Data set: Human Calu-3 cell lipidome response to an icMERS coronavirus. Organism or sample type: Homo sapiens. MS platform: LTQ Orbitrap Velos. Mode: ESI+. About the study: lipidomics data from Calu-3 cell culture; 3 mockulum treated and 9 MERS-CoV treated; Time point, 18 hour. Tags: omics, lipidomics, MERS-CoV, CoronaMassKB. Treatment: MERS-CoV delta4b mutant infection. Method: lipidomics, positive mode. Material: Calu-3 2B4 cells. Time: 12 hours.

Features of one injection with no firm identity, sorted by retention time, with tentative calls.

dict(spectrum="S1", prec_mz=441.2972, charge_state="1+", rt_sec=5267, mz_array=[95.085, 101.060, 104.992, 109.102, 111.044, 123.042, 171.006, 181.084, 193.084, 195.100, 211.092, 251.126, 253.140, 259.066, 301.214, 309.167, 315.157, 353.192, 367.210, 381.228, 385.148, 441.296], intensity_array=[5, 4, 6, 4, 7, 6, 4, 8, 7, 7, 4, 8, 5, 4, 4, 10, 15, 5, 6, 5, 5, 100], annotation=["C7H11+", "C5H9O2+", "", "C8H13+", "C6H7O2+", "C5H8NaO2+", "", "C8H14NaO3+", "C9H14NaO3+", "C9H16NaO3+", "", "C12H20NaO4+", "", "", "C18H30NaO2+", "", "C17H24NaO4+", "", "", "", "", "precursor"])
-> Ion formula probably C26H42NaO4+. A better scan would help confirm this. Estimated probability 0.80.
Candidates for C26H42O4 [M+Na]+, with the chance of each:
Diisononyl phthalate, CC(C)CCCCCCOC(=O)c1ccccc1C(=O)OCCCCCCC(C)C: 0.19
bis(2-ethylheptyl) benzene-1,2-dicarboxylate, CCCCCC(CC)COC(=O)c1ccccc1C(=O)OCC(CC)CCCCC: 0.03
other: 0.78

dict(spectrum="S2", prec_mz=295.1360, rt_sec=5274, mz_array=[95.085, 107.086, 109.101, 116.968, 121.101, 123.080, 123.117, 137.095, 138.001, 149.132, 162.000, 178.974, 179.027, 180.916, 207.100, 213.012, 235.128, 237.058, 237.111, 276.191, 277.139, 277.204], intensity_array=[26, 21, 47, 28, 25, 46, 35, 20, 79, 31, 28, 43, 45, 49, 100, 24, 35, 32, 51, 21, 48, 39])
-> Low-mass fragments fit 149.132 C11H17+, 123.117 C9H15+, 123.080 C8H11O+, 121.101 C9H13+, 109.101 C8H13+, 107.086 C8H11+, 95.085 C7H11+.

dict(spectrum="S3", prec_mz=461.3617, charge_state="1+", rt_sec=5279, mz_array=[95.086, 104.993, 138.001, 149.023, 162.045, 163.152, 165.213, 178.875, 195.100, 218.260, 222.974, 255.121, 269.138, 304.002, 387.225], intensity_array=[8, 5, 7, 100, 4, 5, 5, 5, 9, 5, 7, 12, 8, 4, 8], annotation=["C7H11+", "", "", "C8H5O3+", "", "", "", "", "", "", "", "", "", "", ""])
-> Ion formula probably C29H49O4+. A better scan would help confirm this. Estimated probability 0.79.
Candidates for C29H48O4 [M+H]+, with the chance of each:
1-O-decyl 2-O-undecyl benzene-1,2-dicarboxylate, CCCCCCCCCCCOC(=O)c1ccccc1C(=O)OCCCCCCCCCC: 0.09
1-O-decyl 2-O-(9-methyldecyl) benzene-1,2-dicarboxylate, CCCCCCCCCCOC(=O)c1ccccc1C(=O)OCCCCCCCCC(C)C: 0.04
other: 0.87

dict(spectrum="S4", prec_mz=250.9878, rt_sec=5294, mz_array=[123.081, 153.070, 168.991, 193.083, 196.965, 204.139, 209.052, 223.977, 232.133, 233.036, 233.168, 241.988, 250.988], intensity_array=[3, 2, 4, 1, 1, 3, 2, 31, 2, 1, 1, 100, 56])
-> Likely inorganic or metal-containing ion. Estimated probability 0.80.

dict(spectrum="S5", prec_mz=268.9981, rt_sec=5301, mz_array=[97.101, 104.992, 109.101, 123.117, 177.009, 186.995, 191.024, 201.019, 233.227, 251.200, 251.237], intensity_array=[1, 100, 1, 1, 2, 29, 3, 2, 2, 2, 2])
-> Probably not a sample metabolite as such: salt cluster ion, C6H9O6Na4+. Estimated probability 0.97.

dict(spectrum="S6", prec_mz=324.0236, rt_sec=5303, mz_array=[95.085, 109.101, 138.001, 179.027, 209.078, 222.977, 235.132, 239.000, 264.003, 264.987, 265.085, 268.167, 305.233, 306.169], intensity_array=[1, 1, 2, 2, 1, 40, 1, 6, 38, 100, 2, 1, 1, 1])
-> Ranked ion formulas (unconfirmed): C8H16KNO8P+, score 0.65. Top candidate: [M+K]+ of C8H16NO8P. If C8H16KNO8P+: fragment formulas: 264.987 C6H11KO7P+, 264.003 C6H12KNO6P+, 222.977 C4H9KO6P+. Precursor loses C2H4O2 to 264.003.

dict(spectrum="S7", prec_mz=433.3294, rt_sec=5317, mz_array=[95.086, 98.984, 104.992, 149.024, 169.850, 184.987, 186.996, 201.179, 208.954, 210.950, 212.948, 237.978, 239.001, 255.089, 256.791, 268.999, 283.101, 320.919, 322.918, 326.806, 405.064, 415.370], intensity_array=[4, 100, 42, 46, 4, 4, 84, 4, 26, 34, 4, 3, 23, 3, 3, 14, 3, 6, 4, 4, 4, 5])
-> Ion formula probably C27H45O4+. A better scan would help confirm this. Some main peaks are unassigned, so the spectrum may be mixed.

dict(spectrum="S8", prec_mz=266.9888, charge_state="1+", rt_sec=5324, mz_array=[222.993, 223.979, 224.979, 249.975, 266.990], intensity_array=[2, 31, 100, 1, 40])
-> Likely inorganic or metal-containing ion. Estimated probability 0.80.

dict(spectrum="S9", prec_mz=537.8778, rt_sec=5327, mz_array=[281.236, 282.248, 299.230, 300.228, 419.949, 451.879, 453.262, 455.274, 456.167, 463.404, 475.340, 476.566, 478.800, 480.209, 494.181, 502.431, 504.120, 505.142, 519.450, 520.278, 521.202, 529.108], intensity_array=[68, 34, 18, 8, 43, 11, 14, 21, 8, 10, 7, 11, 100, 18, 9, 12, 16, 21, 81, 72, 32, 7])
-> Likely inorganic or metal-containing ion. A better scan would help confirm this. Estimated probability 0.78.

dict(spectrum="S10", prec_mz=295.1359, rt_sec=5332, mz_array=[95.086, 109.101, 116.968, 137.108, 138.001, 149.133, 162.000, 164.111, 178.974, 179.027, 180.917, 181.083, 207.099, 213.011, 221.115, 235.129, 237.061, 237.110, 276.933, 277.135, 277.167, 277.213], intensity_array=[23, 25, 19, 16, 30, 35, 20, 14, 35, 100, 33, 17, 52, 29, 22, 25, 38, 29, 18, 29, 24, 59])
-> Low-mass fragments fit 149.133 C11H17+, 109.101 C8H13+, 95.086 C7H11+.

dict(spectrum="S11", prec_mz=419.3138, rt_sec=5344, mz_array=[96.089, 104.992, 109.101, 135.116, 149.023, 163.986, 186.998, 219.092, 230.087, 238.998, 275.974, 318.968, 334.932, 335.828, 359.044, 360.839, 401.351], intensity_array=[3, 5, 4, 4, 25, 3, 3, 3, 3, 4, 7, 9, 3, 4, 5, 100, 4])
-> Composition C26H43O4+; not identified further. A better scan would help confirm this.

dict(spectrum="S12", prec_mz=461.3610, charge_state="1+", rt_sec=5347, mz_array=[104.992, 135.116, 143.188, 149.023, 152.020, 159.934, 190.009, 222.978, 231.921, 239.000, 255.121, 329.156, 443.350], intensity_array=[7, 5, 5, 100, 5, 5, 5, 7, 6, 9, 12, 6, 8], annotation=["", "C10H15+", "", "C8H5O3+", "", "", "", "", "", "", "", "", ""])
-> Ion formula probably C29H49O4+. A better scan would help confirm this. Estimated probability 0.83.
Candidates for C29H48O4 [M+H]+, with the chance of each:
1-O-decyl 2-O-undecyl benzene-1,2-dicarboxylate, CCCCCCCCCCCOC(=O)c1ccccc1C(=O)OCCCCCCCCCC: 0.12
1-O-decyl 2-O-(9-methyldecyl) benzene-1,2-dicarboxylate, CCCCCCCCCCOC(=O)c1ccccc1C(=O)OCCCCCCCCC(C)C: 0.06
CCCCCCCCCCCCCCOC(=O)c1ccccc1C(=O)OC(C)CCC(C)C: 0.04
1-O-hexadecyl 2-O-(3-methylbutyl) benzene-1,2-dicarboxylate, CCCCCCCCCCCCCCCCOC(=O)c1ccccc1C(=O)OCCC(C)C: 0.04
2-O-(8-methylnonyl) 1-O-undecyl benzene-1,2-dicarboxylate, CCCCCCCCCCCOC(=O)c1ccccc1C(=O)OCCCCCCCC(C)C: 0.03
other: 0.71

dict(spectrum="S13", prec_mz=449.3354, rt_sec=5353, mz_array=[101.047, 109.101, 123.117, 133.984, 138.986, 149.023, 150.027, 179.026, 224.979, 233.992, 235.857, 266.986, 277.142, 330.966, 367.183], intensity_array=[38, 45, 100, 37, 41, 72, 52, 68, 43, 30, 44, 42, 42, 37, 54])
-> Ion formula probably C26H45N2O4+. A better scan would help confirm this.

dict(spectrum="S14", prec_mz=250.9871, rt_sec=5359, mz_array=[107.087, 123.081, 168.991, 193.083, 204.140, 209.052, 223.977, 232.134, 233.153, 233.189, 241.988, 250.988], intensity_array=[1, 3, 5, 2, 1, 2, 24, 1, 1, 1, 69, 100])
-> Likely inorganic or metal-containing ion. Estimated probability 0.80.

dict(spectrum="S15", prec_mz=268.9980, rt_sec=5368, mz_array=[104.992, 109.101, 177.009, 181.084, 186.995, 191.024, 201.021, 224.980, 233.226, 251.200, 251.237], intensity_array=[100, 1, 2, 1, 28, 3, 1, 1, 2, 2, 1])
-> Probably not a sample metabolite as such: salt cluster ion, C6H9O6Na4+. Estimated probability 0.97.
